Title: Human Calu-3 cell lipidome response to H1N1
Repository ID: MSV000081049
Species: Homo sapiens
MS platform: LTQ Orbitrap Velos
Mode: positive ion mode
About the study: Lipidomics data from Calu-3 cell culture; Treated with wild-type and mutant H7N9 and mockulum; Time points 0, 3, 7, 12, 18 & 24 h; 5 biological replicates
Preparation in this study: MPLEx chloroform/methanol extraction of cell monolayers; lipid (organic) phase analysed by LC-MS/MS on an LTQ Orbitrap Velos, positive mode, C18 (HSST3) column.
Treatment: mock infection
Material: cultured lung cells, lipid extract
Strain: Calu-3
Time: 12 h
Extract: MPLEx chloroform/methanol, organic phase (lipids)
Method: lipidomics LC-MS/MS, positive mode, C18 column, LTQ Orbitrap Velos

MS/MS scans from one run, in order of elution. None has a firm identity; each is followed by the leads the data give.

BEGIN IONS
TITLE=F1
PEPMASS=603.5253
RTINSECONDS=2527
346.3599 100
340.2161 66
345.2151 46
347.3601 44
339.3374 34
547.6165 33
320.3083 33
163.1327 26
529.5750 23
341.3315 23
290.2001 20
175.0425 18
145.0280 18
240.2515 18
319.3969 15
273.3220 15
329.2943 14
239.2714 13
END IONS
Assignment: By mass alone: 163.1327 C8H19O3+.

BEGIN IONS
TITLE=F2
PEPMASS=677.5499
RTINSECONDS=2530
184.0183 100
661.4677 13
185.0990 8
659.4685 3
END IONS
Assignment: Likely inorganic or metal-containing ion. A better scan would help confirm this. Estimated probability 0.76.

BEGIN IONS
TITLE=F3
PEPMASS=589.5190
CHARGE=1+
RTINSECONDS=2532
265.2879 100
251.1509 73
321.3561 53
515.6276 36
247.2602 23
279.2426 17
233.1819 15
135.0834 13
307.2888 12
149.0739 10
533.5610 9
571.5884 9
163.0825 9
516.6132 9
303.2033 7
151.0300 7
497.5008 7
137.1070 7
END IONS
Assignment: Composition C38H69O4+; not identified further. A better scan would help confirm this.

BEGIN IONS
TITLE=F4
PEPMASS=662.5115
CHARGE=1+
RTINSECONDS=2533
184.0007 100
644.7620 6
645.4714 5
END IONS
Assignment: Formula candidates: C36H73NO7P+ (62% of fragment height). Top candidate: [M+H]+ of C36H72NO7P.

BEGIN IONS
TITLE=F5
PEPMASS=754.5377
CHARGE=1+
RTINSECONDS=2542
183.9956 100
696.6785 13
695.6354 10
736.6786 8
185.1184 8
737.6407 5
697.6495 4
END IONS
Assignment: Formula candidates: C40H78NNaO8P+ (51% of fragment height).

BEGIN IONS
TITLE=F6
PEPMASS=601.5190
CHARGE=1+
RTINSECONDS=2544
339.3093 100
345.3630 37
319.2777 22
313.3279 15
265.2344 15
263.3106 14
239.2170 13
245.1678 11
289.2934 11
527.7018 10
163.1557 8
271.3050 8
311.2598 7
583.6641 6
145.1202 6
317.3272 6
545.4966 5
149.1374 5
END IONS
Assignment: Composition C39H69O4+; not identified further. A better scan would help confirm this.

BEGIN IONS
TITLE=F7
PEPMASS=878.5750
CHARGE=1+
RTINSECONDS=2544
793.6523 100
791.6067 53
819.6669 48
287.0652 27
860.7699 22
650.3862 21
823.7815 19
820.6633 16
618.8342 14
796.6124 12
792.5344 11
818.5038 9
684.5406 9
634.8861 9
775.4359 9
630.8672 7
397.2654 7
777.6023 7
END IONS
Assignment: Best ion formula, uncertain: C45H85NO13P+. Another ion of the same compound would help confirm this. Much of the strong signal is not assigned to this ion.

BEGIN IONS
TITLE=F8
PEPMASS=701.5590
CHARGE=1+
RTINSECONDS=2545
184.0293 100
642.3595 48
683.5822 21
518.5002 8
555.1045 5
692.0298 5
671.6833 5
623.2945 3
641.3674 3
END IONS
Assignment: Best ion formula, uncertain: C39H78N2O6P+. Estimated probability 0.55.
Fragment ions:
- 184.0293 C8H9O3P+•
